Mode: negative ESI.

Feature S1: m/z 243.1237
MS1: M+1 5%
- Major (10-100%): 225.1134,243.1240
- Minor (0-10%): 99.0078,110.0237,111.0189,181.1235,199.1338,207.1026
Ion C12H19O5-, likely [M-H]- of C12H20O5; structure open. This scan alone may not settle the call. Confidence 0.92. Eluted at 415 s.
Assigned peaks: 243.1240 precursor; 225.1134 C12H17O4- (H2O lost); 207.1026 C12H15O3- (2 H2O lost); 199.1338 C11H19O3- (CO2 lost); 181.1235 C11H17O2- (CH2O3 lost)

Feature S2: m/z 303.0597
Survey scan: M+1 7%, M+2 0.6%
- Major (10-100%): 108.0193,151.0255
Composition C10H7N8O4-; not identified further. This scan alone may not settle the call. Confidence 0.93. Eluted at 516 s.
Assigned peaks: 151.0255 C5H3N4O2-

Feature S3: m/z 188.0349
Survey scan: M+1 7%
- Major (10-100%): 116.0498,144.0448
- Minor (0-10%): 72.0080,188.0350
Mass differences fit CO2 to 144.0448. Tentative formulas, best first: C10H6NO3-, score 0.79. If right, neutral C10H7NO3, [M-H]-. Eluted at 361 s.

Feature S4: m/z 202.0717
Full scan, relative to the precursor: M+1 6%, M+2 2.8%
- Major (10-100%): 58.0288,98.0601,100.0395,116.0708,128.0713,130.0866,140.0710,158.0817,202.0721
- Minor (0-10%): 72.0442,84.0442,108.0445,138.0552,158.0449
Best ion formula, uncertain: C8H12NO5-. Another ion of the same compound would help confirm this. Eluted at 358 s.

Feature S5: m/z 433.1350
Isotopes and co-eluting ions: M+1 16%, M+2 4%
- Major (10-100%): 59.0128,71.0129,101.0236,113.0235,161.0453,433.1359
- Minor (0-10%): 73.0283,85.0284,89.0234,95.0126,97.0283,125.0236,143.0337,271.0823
Mass differences fit C6H10O5 to 271.0823. Eluted at 332 s.

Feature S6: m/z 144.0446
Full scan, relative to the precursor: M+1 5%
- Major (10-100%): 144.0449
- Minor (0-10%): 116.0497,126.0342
Composition C9H6NO-; not identified further. This scan alone may not settle the call. Eluted at 221 s.

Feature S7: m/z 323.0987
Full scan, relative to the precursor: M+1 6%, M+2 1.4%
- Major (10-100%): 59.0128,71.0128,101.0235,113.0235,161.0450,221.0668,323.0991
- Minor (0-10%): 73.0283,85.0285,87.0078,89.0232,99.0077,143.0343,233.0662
Composition C12H19O10-; not identified further. This scan alone may not settle the call. Confidence 0.97. Eluted at 540 s.
Assigned peaks: 323.0991 precursor; 233.0662 C9H13O7- (C3H6O3 lost); 221.0668 C8H13O7-; 161.0450 C6H9O5-; 143.0343 C6H7O4-

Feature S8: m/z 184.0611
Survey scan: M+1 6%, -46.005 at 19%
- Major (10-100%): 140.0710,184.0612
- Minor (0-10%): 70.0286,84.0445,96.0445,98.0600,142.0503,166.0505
Mass differences fit CO2 to 140.0710. Tentative formulas, best first: C8H10NO4-, score 0.97. Under C8H10NO4-: assigned ions: 166.0505 C8H8NO3-, 142.0503 C6H8NO3-, 140.0710 C7H10NO2-. Eluted at 301 s.

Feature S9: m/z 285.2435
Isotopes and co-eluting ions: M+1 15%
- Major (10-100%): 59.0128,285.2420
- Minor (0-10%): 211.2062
Best ion formula, uncertain: C17H33O3-. Eluted at 173 s.

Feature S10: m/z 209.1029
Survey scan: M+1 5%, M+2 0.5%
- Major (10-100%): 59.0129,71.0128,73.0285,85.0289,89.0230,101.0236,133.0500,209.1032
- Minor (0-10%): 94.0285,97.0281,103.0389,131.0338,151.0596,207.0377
Ion C8H17O6-, likely [M-H]- of C8H18O6; structure open. Eluted at 399 s.

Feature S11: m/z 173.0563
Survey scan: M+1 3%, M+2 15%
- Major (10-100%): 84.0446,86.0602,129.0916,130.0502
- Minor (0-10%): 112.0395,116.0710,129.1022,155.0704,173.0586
Best ion formula, uncertain: C6H9N2O4-. Confidence 0.66. Eluted at 495 s.
Assigned peaks: 173.0586 precursor; 130.0502 C5H8NO3- (HNCO lost)

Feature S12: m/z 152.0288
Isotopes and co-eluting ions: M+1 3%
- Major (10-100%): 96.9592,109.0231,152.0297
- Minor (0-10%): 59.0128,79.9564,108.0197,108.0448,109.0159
Mass differences fit HNCO to 109.0231. Eluted at 509 s.

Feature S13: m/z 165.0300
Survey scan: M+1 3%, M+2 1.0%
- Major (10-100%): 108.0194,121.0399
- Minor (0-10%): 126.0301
Best ion formula, uncertain: C7H5N2O3-. The call may need more than this one scan. Eluted at 366 s.

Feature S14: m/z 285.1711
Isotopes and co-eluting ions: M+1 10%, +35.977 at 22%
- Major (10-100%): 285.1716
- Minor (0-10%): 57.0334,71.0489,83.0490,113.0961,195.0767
Best ion formula, uncertain: C15H25O5-. Eluted at 253 s.

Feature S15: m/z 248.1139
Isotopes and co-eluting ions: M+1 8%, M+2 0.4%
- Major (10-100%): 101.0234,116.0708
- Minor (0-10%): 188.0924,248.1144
Best ion formula, uncertain: C10H18NO6-. Another ion of the same compound would help confirm this. Eluted at 418 s.

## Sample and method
Organism: Homo sapiens
Instrument: Thermo Q Exactive HF hybrid Orbitrap
Clinical group: not peanut allergic (tolerant)
Material: feces
Sample metadata: chromatography: HILIC; SeQuant ZIC-pHILIC (150 x 2.1 mm,5um); allergic infant: Tolerant 8 yrs
Project: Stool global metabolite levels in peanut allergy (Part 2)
